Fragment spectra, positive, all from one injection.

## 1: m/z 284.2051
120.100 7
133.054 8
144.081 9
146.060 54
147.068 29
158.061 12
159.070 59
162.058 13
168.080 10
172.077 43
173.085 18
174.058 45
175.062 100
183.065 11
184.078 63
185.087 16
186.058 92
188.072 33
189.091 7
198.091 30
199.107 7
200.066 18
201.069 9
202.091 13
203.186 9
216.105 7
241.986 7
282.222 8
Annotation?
Best ion formula, uncertain: C19H26NO+. Much of the strong signal is not assigned to this ion. It comes off at 4.7 min.

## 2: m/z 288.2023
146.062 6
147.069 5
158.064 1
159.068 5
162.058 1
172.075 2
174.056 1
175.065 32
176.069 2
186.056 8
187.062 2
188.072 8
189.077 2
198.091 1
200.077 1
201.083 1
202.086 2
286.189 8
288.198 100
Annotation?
Probably not a sample metabolite as such: magnesium adduct ion, MgC14H29N2ONa+. Estimated probability 0.58. It comes off at 4.7 min.

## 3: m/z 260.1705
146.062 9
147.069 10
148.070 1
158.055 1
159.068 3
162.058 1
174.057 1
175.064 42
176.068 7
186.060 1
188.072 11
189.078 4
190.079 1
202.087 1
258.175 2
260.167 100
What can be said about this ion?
Probably not a sample metabolite as such: calcium adduct ion, CaC15H26N+. This scan alone may not settle the call. Estimated probability 0.78. It comes off at 4.2 min.

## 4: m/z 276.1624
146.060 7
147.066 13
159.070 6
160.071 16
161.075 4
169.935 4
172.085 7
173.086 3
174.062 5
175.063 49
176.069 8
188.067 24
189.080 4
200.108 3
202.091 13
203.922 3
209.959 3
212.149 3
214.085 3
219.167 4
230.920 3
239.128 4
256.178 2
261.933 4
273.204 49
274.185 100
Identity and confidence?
Best ion formula, uncertain: C16H22NO3+. This scan alone may not settle the call. Much of the strong signal is not assigned to this ion. It comes off at 4.5 min.

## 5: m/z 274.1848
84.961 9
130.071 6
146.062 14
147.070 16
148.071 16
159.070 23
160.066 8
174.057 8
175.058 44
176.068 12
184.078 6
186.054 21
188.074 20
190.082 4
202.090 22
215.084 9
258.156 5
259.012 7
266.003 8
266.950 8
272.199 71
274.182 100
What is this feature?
Probably not a sample metabolite as such: calcium adduct ion, CaC14H29NNa+. Estimated probability 0.69. It comes off at 5.0 min.

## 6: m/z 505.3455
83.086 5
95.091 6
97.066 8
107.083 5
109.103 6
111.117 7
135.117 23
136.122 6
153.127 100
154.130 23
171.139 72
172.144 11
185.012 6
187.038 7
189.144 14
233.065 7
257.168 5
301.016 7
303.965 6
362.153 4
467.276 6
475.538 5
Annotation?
Likely Rha-C10-C10, CCCCCCCC(CC(=O)O)OC(=O)CC(CCCCCCC)OC1OC(C)C(O)C(O)C1O or a close isomer (C26H48O9, [M+H]+). Estimated probability 0.78. It comes off at 4.9 min.
Possible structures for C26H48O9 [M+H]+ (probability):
  Rha-C10-C10, CCCCCCCC(CC(=O)O)OC(=O)CC(CCCCCCC)OC1OC(C)C(O)C(O)C1O, p=78%
  other, p=22%
Peak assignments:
  83.086 = C6H11+
  97.066 = C6H9O+
  109.103 = C8H13+
  111.117 = C8H15+
  135.117 = C10H15+
  153.127 = C10H17O+
  171.139 = C10H19O2+
  187.038 = C11H7O3+
  233.065 = C9H13O7+

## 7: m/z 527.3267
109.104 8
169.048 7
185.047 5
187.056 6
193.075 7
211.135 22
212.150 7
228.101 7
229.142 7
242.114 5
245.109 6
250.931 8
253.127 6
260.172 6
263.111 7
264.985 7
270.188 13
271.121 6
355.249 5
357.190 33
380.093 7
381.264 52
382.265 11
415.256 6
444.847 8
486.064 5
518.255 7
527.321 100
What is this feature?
Likely Rha-C10-C10, CCCCCCCC(CC(=O)O)OC(=O)CC(CCCCCCC)OC1OC(C)C(O)C(O)C1O or a close isomer (C26H48O9, [M+Na]+). This scan alone may not settle the call. Estimated probability 0.70. It comes off at 4.9 min.
Possible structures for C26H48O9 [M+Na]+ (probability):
  Rha-C10-C10, CCCCCCCC(CC(=O)O)OC(=O)CC(CCCCCCC)OC1OC(C)C(O)C(O)C1O, p=70%
  other, p=30%
Peak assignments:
  211.135 = C12H19O3+
  253.127 = C10H21O7+
  527.321 = C26H48NaO9+ precursor

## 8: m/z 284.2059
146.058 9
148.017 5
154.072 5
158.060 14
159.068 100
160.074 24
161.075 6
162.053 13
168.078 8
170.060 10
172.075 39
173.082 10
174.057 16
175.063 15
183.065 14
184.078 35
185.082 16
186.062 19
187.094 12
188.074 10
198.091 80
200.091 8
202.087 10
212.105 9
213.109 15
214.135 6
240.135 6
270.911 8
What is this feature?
C19H26NO+; most likely C19H25NO as [M+H]+. No structure assigned. Estimated probability 0.85. It comes off at 4.5 min.
Possible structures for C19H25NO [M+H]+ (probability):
  CCCCCCCCC=Cc1cc(=O)c2ccccc2[nH]1 (in silico), p=13%
  3-methyl-2-[(E)-non-1-enyl]-1H-quinolin-4-one, CCCCCCCC=Cc1[nH]c2ccccc2c(=O)c1C, p=3%
  other, p=84%
Peak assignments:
  158.060 = C10H8NO+
  170.060 = C11H8NO+
  172.075 = C11H10NO+
  198.091 = C13H12NO+ (C6H14 lost)
  212.105 = C14H14NO+ (C5H12 lost)

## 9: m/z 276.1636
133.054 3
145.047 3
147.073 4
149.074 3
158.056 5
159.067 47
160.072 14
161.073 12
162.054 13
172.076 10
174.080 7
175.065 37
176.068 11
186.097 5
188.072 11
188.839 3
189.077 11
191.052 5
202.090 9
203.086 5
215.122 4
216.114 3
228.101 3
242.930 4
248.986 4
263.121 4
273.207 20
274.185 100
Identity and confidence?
Probably not a sample metabolite as such: calcium adduct ion, CaC15H26NO+. This scan alone may not settle the call. Estimated probability 0.72. It comes off at 4.2 min.

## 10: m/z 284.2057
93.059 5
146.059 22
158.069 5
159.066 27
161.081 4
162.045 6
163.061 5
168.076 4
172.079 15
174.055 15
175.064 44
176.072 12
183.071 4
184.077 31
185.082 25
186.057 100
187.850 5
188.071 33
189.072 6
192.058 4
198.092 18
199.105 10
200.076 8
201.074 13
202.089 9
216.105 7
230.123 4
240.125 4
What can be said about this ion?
Probably not a sample metabolite as such: calcium adduct ion, CaC15H32O2+. This scan alone may not settle the call. Estimated probability 0.73. It comes off at 4.7 min.

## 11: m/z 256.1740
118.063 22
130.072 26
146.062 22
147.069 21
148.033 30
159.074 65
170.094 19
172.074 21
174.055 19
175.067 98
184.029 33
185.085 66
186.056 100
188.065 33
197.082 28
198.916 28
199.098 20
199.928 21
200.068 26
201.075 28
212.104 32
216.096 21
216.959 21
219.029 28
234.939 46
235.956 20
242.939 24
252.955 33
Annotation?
Probably not a sample metabolite as such: calcium adduct ion, CaC13H28O2+. This scan alone may not settle the call. Estimated probability 0.80. It comes off at 4.1 min.

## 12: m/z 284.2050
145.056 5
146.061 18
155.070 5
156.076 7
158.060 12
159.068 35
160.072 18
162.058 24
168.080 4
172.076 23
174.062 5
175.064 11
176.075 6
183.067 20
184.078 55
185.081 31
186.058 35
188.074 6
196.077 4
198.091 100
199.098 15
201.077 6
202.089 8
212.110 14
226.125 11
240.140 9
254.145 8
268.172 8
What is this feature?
Best ion formula, uncertain: C19H26NO+. This scan alone may not settle the call. It comes off at 4.4 min.

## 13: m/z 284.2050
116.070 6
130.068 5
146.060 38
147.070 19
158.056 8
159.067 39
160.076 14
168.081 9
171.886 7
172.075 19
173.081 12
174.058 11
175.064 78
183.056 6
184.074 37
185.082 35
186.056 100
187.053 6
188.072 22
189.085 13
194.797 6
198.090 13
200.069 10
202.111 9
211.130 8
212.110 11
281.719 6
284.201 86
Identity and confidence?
Probably not a sample metabolite as such: calcium adduct ion, CaC13H30N3O+. Estimated probability 0.91. It comes off at 4.7 min.

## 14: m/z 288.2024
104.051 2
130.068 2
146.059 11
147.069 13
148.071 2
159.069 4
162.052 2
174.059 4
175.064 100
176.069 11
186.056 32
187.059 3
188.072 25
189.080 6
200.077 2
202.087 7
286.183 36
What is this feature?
Probably not a sample metabolite as such: calcium adduct ion, CaC17H30N+. Estimated probability 0.56. It comes off at 4.9 min.

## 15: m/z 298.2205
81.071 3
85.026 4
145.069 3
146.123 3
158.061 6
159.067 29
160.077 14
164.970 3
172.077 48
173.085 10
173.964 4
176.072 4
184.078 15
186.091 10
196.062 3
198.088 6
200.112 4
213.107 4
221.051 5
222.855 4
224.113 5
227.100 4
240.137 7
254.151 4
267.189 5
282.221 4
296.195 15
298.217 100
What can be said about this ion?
C20H28NO+; most likely C20H27NO as [M+H]+. No structure assigned. This scan alone may not settle the call. Estimated probability 0.75. It comes off at 4.4 min.
Peak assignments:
  81.071 = C6H9+
  158.061 = C10H8NO+
  160.077 = C10H10NO+
  172.077 = C11H10NO+
  186.091 = C12H12NO+
  240.137 = C16H18NO+ (C4H10 lost)
  254.151 = C17H20NO+ (C3H8 lost)
  298.217 = C20H28NO+ precursor

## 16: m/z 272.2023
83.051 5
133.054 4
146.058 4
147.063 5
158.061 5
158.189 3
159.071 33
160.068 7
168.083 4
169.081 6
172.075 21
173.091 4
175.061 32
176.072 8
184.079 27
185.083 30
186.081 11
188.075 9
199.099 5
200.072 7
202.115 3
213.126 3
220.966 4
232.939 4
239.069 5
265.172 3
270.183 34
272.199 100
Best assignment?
C18H26NO+; most likely C18H25NO as [M+H]+. No structure assigned. It comes off at 4.8 min.

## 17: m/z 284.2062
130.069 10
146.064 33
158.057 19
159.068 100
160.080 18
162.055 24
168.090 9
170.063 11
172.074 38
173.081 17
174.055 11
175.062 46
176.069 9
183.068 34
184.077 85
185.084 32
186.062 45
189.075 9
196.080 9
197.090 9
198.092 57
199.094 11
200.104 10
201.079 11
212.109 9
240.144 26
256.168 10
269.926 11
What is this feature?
Probably not a sample metabolite as such: calcium adduct ion, CaC15H32O2+. This scan alone may not settle the call. Estimated probability 0.69. It comes off at 4.5 min.

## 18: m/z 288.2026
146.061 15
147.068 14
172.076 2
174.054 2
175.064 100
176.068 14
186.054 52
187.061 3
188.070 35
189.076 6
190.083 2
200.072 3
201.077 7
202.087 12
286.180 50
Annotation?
Probably not a sample metabolite as such: calcium adduct ion, CaC17H30N+. Estimated probability 0.56. It comes off at 4.9 min.

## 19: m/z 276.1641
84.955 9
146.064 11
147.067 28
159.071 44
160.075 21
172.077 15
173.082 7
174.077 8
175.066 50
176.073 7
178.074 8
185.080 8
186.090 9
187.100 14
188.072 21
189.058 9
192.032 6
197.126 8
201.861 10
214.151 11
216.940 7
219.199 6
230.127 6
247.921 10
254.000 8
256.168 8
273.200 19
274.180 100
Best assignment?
Probably not a sample metabolite as such: calcium adduct ion, CaC15H26NO+. This scan alone may not settle the call. Estimated probability 0.73. It comes off at 4.2 min.

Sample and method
Organism or sample type: Pseudomonas aeruginosa
Mass spectrometer: microTOF LC
Preparation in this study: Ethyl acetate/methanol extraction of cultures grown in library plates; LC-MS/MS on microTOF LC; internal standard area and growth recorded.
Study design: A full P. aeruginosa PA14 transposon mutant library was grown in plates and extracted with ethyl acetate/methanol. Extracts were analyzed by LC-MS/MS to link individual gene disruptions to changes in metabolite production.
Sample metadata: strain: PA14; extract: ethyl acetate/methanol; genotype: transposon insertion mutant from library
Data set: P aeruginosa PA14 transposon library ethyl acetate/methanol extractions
